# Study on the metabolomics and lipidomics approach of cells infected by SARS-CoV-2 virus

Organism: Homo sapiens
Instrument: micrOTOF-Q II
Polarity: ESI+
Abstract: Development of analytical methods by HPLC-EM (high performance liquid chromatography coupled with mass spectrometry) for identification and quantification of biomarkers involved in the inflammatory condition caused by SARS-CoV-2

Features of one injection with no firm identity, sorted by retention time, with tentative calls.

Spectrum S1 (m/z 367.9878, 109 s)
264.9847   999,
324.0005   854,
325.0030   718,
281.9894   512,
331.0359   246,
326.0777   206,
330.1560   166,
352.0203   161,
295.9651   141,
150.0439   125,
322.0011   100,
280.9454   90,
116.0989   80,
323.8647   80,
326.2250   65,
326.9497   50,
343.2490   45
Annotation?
Neutral losses: CO2 to 324.0005, C3H2O3 to 281.9894. No formula scored well. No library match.

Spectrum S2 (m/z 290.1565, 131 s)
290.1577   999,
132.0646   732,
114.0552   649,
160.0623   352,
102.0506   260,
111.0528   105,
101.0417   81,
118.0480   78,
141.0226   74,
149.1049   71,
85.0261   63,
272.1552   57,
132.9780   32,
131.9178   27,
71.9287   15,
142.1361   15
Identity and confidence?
No formula scored well. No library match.

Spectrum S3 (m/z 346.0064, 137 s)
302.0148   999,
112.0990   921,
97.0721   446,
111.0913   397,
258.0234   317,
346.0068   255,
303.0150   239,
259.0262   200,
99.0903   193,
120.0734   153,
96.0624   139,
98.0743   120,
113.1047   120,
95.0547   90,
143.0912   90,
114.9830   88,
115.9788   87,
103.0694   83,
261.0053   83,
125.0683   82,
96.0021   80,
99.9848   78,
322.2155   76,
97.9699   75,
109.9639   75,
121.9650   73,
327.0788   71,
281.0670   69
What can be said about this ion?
Fragments with one fitting formula: 143.0912 C5H11N4O+, 111.0913 C6H11N2+, 99.0903 C5H11N2+. No formula scored well. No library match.

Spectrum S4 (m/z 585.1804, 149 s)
293.0963   999 "C10H17N2O8+",
132.0658   214,
114.0526   126,
294.0894   79,
303.0865   60 "C17H11N4O2+",
104.0661   41,
292.1266   41 "C14H18N3O4+",
160.0681   39,
422.1923   27
Annotation?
Tentative composition C20H33N4O16+. This ion alone may not settle the call.

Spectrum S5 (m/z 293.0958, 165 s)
132.0638   999 "C5H10NO3+",
114.0534   575 "C5H8NO2+",
160.0577   547,
293.0990   344 "C10H17N2O8+ precursor",
102.0523   178,
133.0628   82,
115.0589   68,
101.0435   68,
86.0529   42,
247.0973   38,
96.0390   32,
116.0571   22,
162.0643   20
Best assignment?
Likely EDTA, O=C(O)CN(CCN(CC(=O)O)CC(=O)O)CC(=O)O (C10H16N2O8, [M+H]+). Class: Carboxylic acids and derivatives. A better scan would help confirm this.
Possible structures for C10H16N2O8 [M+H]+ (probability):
  0.80 EDTA, O=C(O)CN(CCN(CC(=O)O)CC(=O)O)CC(=O)O
  0.20 something else

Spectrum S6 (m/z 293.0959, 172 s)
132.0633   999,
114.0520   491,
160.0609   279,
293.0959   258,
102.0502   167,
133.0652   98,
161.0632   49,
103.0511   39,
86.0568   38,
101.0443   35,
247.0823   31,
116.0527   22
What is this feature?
Tentative composition C10H17N2O8+. A better scan would help confirm this.

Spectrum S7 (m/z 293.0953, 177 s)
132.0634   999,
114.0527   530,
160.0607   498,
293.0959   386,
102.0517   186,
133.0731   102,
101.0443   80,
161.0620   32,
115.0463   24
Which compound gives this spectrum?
Tentative composition C10H17N2O8+. A better scan would help confirm this.

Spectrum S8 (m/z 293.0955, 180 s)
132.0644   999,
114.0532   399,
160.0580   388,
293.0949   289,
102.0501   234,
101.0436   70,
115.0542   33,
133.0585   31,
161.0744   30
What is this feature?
Tentative composition C10H17N2O8+. A better scan would help confirm this.

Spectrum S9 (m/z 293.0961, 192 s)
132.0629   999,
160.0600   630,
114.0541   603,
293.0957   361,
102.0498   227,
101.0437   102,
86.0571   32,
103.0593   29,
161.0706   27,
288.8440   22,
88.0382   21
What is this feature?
Composition C10H17N2O8+; not identified further. A better scan would help confirm this.

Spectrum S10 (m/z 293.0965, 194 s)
132.0669   999 "C8H8N2+•",
160.0580   613,
114.0543   603 "C5H8NO2+",
293.1005   279,
102.0527   217,
101.0464   80,
161.0704   55 "C9H9N2O+",
98.0697   27,
86.0521   24,
133.0663   23,
134.0486   22,
87.0561   20,
104.0534   20
Best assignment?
Likely EDTA, O=C(O)CN(CCN(CC(=O)O)CC(=O)O)CC(=O)O (C10H16N2O8, [M+H]+). Class: Carboxylic acids and derivatives. A better scan would help confirm this.
Possible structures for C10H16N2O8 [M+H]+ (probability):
  0.71 EDTA, O=C(O)CN(CCN(CC(=O)O)CC(=O)O)CC(=O)O
  0.05 O=CC(O)N(CCN(CC(=O)O)CC(=O)O)CC(=O)O
  0.24 something else

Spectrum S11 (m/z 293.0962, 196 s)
132.0634   999,
160.0600   655 "C6H10NO4+",
114.0537   462 "C5H8NO2+",
102.0535   197 "C4H8NO2+",
101.0432   125,
133.0649   102,
161.0559   72,
115.0527   24,
129.0667   23,
104.0808   22,
172.9430   22,
87.0602   22,
134.0760   22,
86.0560   20,
162.0508   20
Best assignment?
C10H16N2O8, seen as [M+H]+; assigned to EDTA, O=C(O)CN(CCN(CC(=O)O)CC(=O)O)CC(=O)O. Class: Carboxylic acids and derivatives.
Possible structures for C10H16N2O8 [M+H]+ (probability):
  0.94 EDTA, O=C(O)CN(CCN(CC(=O)O)CC(=O)O)CC(=O)O
  0.06 something else

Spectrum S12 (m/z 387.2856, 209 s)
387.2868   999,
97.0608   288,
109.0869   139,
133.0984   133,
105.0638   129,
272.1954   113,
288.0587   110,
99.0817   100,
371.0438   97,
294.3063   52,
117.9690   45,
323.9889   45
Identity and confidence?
Tentative composition C25H39O3+. A better scan would help confirm this.

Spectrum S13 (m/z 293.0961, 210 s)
132.0644   999 "C5H10NO3+",
114.0529   473,
160.0591   416 "C6H10NO4+",
102.0516   216,
293.0944   182 "C10H17N2O8+ precursor",
133.0638   57 "C9H9O+",
101.0411   51,
115.0543   27,
104.0626   26,
117.0677   25,
247.1057   25,
123.0341   22,
96.0330   21,
134.0419   21,
116.0597   21
Best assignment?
Tentatively EDTA, O=C(O)CN(CCN(CC(=O)O)CC(=O)O)CC(=O)O (C10H16N2O8, [M+H]+). A better scan would help confirm this.
Possible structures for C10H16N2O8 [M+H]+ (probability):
  0.70 EDTA, O=C(O)CN(CCN(CC(=O)O)CC(=O)O)CC(=O)O
  0.04 O=COCN(CCN(CC(=O)O)CC(=O)O)CC(=O)O
  0.04 O=CC(O)N(CCN(CC(=O)O)CC(=O)O)CC(=O)O
  0.22 something else

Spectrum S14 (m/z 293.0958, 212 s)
132.0642   999 "C5H10NO3+",
160.0613   465 "C9H8N2O+•",
114.0553   411 "C5H8NO2+",
293.0944   376 "C10H17N2O8+ precursor",
104.0680   99,
102.0559   90,
101.0408   70,
133.0670   65,
116.0681   39,
100.0418   36,
115.0457   34,
131.9818   26,
161.0633   26
What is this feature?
Likely EDTA, O=C(O)CN(CCN(CC(=O)O)CC(=O)O)CC(=O)O (C10H16N2O8, [M+H]+). A better scan would help confirm this.
Possible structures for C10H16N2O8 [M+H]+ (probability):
  0.70 EDTA, O=C(O)CN(CCN(CC(=O)O)CC(=O)O)CC(=O)O
  0.04 O=COCN(CCN(CC(=O)O)CC(=O)O)CC(=O)O
  0.04 O=CC(O)N(CCN(CC(=O)O)CC(=O)O)CC(=O)O
  0.22 something else

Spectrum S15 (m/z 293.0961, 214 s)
132.0646   999 "C5H10NO3+",
160.0604   403 "C6H10NO4+",
293.0982   345 "C10H17N2O8+ precursor",
114.0515   336,
102.0529   110,
133.0652   67,
104.0672   51,
101.0493   45,
103.0473   44,
161.0563   40,
115.0563   29,
121.0229   26,
100.0313   24,
253.0519   22
What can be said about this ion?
Likely EDTA, O=C(O)CN(CCN(CC(=O)O)CC(=O)O)CC(=O)O (C10H16N2O8, [M+H]+). A better scan would help confirm this.
Possible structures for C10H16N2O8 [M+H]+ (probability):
  0.70 EDTA, O=C(O)CN(CCN(CC(=O)O)CC(=O)O)CC(=O)O
  0.04 O=COCN(CCN(CC(=O)O)CC(=O)O)CC(=O)O
  0.04 O=CC(O)N(CCN(CC(=O)O)CC(=O)O)CC(=O)O
  0.22 something else

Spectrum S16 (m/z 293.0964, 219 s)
132.0645   999 "C5H10NO3+",
114.0554   390,
160.0580   336,
293.0939   220 "C10H17N2O8+ precursor",
102.0514   89,
134.0674   35,
161.0737   31,
104.0635   26
Annotation?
Tentatively EDTA, O=C(O)CN(CCN(CC(=O)O)CC(=O)O)CC(=O)O (C10H16N2O8, [M+H]+). A better scan would help confirm this.
Possible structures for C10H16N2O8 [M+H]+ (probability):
  0.69 EDTA, O=C(O)CN(CCN(CC(=O)O)CC(=O)O)CC(=O)O
  0.04 O=COCN(CCN(CC(=O)O)CC(=O)O)CC(=O)O
  0.04 O=CC(O)N(CCN(CC(=O)O)CC(=O)O)CC(=O)O
  0.23 something else

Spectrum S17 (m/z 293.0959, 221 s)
132.0652   999 "C5H10NO3+",
160.0610   721,
114.0539   468 "C5H8NO2+",
102.0533   188 "C4H8NO2+",
115.0522   109,
104.0672   95,
101.0403   70,
86.0572   49,
133.0657   47,
97.0679   36,
116.0789   36,
161.0545   33,
134.0612   31,
247.1002   30,
283.7524   27,
131.9596   25
Annotation?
Likely EDTA, O=C(O)CN(CCN(CC(=O)O)CC(=O)O)CC(=O)O (C10H16N2O8, [M+H]+). Class: Carboxylic acids and derivatives. A better scan would help confirm this.
Possible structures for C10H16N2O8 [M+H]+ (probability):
  0.71 EDTA, O=C(O)CN(CCN(CC(=O)O)CC(=O)O)CC(=O)O
  0.05 O=CC(O)N(CCN(CC(=O)O)CC(=O)O)CC(=O)O
  0.24 something else

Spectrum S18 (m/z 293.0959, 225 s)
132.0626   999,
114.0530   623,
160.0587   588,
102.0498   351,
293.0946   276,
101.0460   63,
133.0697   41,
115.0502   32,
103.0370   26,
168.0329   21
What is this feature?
Composition C10H17N2O8+; not identified further. A better scan would help confirm this.

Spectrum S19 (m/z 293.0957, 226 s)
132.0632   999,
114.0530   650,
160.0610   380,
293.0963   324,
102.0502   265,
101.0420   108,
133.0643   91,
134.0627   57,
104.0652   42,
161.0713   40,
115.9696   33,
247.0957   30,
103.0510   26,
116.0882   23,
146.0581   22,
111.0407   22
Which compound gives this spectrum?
Composition C10H17N2O8+; not identified further. A better scan would help confirm this.
